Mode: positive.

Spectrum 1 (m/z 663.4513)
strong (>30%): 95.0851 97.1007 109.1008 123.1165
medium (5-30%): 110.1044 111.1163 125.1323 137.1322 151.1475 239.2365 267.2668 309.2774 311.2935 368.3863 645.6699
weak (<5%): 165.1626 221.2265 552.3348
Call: [M+H]+ of C42H63O4P, probably Tris(2,4-di-tert-butylphenyl)phosphate, CC(C)(C)c1ccc(OP(=O)(Oc2ccc(C(C)(C)C)cc2C(C)(C)C)Oc2ccc(C(C)(C)C)cc2C(C)(C)C)c(C(C)(C)C)c1. This scan alone may not settle the call. Confidence 0.73. RT = 26.5 min.
Candidates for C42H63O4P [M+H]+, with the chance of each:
Tris(2,4-di-tert-butylphenyl)phosphate, CC(C)(C)c1ccc(OP(=O)(Oc2ccc(C(C)(C)C)cc2C(C)(C)C)Oc2ccc(C(C)(C)C)cc2C(C)(C)C)c(C(C)(C)C)c1 (73%)
not listed (27%)
Peak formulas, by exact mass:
95.0851 = C7H11+
97.1007 = C7H13+
109.1008 = C8H13+
111.1163 = C8H15+
123.1165 = C9H15+
125.1323 = C9H17+
137.1322 = C10H17+
151.1475 = C11H19+
165.1626 = C12H21+
221.2265 = C16H29+
239.2365 = C16H31O+
267.2668 = C18H35O+

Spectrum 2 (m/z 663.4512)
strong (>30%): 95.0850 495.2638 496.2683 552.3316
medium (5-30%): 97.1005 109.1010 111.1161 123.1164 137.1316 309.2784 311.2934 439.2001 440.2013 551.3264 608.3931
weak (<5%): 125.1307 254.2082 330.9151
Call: Tentative composition C42H64O4P+. RT = 27.2 min

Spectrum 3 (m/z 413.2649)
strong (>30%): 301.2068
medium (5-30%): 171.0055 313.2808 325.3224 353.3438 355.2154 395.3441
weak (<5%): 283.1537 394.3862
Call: Tentative composition C24H38NaO4+. This scan alone may not settle the call. RT = 25.8 min

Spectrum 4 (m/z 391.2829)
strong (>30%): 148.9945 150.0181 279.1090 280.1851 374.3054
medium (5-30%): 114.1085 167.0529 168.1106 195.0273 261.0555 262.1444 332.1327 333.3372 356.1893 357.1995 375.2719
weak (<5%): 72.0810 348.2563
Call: Tentative composition C24H39O4+. This scan alone may not settle the call. Much of the strong signal is not assigned to this ion. RT = 26.3 min

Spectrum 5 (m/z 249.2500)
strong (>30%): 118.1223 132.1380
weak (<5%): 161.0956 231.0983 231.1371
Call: No annotation. RT = 27.1 min

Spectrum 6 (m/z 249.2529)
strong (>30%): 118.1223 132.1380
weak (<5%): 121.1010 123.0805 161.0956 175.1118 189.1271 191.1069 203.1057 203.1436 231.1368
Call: By mass alone: 132.1380 C7H18NO+, 118.1223 C6H16NO+. RT = 25.7 min

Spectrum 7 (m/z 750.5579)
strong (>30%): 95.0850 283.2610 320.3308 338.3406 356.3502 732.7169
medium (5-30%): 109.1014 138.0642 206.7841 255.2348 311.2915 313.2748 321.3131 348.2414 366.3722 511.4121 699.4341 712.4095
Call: By mass alone: 109.1014 C8H13+, 95.0850 C7H11+. RT = 26.9 min

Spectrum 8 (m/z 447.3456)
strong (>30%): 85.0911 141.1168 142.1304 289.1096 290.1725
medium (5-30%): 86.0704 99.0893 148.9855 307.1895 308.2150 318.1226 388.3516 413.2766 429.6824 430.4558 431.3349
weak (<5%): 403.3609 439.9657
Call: Tentative composition C28H47O4+. Much of the strong signal is not assigned to this ion. RT = 26.2 min

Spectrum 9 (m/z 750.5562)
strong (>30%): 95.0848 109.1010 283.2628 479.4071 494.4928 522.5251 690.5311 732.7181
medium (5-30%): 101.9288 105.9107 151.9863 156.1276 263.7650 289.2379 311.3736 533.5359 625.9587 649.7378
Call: By mass alone: 109.1010 C8H13+, 95.0848 C7H11+. RT = 26.3 min

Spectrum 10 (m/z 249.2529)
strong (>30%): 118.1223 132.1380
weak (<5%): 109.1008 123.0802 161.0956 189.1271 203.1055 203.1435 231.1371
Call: By mass alone: 132.1380 C7H18NO+, 118.1223 C6H16NO+. RT = 26.5 min

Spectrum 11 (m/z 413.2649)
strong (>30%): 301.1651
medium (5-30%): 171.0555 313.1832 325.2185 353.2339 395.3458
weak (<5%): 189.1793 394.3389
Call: Tentative composition C24H38NaO4+. This scan alone may not settle the call. RT = 26.4 min

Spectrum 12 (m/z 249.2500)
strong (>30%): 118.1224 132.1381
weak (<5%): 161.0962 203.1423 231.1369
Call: Unassigned. RT = 27.3 min

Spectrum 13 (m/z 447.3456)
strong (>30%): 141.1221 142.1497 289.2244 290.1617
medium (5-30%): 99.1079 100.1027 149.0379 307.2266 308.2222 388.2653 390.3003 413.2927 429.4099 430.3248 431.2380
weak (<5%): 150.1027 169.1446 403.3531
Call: Tentative composition C28H47O4+. Much of the strong signal is not assigned to this ion. RT = 26.6 min

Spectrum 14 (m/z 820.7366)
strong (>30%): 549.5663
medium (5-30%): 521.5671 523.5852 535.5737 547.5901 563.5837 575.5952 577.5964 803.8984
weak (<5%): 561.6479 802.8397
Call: Tentative composition C51H98NO6+. RT = 27.5 min

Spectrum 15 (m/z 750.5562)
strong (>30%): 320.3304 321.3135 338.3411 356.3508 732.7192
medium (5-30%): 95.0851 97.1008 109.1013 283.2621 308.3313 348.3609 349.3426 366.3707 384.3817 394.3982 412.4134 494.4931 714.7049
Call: By mass alone: 109.1013 C8H13+, 97.1008 C7H13+, 95.0851 C7H11+. RT = 26.7 min

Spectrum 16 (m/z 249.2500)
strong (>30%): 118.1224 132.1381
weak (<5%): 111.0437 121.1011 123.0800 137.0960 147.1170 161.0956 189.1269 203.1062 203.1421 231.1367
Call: Unassigned. RT = 26.9 min

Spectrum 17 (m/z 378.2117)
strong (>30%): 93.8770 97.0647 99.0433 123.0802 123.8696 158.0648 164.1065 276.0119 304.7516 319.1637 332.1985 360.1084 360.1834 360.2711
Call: Tentative composition C17H32NO8+. This spectrum alone may not be enough to confirm it. RT = 26.7 min

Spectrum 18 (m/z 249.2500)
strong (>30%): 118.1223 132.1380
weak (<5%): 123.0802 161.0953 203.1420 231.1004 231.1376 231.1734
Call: Unassigned. RT = 26.3 min

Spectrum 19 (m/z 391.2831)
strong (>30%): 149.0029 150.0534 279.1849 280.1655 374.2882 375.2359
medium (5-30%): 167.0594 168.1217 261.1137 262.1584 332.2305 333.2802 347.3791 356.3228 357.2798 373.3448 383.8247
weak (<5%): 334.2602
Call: Tentative composition C24H39O4+. Much of the strong signal is not assigned to this ion. RT = 26.0 min

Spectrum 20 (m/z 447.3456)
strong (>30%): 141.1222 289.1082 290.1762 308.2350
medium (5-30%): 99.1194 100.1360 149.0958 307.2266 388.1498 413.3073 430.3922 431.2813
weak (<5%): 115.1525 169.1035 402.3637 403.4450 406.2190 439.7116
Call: Tentative composition C28H47O4+. Much of the strong signal is not assigned to this ion. RT = 25.9 min

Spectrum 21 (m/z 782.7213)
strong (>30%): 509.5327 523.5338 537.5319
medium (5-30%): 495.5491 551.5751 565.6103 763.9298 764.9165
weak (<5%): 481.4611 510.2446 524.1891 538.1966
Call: Tentative composition C48H96NO6+. RT = 27.5 min

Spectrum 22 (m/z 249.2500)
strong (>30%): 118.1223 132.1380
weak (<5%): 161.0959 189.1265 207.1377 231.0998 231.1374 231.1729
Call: Unknown. RT = 26.1 min

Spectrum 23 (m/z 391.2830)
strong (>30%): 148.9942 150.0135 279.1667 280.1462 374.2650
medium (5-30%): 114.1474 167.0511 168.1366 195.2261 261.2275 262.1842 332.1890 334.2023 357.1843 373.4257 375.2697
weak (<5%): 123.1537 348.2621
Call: Ion formula C24H39O4+; adduct and structure open. This scan alone may not settle the call. Much of the strong signal is not assigned to this ion. RT = 27.5 min

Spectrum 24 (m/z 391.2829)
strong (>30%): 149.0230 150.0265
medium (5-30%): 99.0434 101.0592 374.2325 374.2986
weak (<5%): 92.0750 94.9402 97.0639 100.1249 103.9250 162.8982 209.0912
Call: Likely formula C24H38O4 ([M+H]+, ion C24H39O4+). Confidence 0.76. RT = 27.6 min.
Peak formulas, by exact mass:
97.0639 = C6H9O+
99.0434 = C5H7O2+
101.0592 = C5H9O2+
149.0230 = C8H5O3+

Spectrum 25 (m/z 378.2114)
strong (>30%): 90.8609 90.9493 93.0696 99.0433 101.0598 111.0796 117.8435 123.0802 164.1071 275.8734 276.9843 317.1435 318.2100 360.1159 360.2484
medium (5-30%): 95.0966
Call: Tentative composition C17H32NO8+. RT = 26.3 min

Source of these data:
Acquired on: LTQ Velos ETD
Method: LC-MS/MS lipidomics positive mode
Run type: blank
Data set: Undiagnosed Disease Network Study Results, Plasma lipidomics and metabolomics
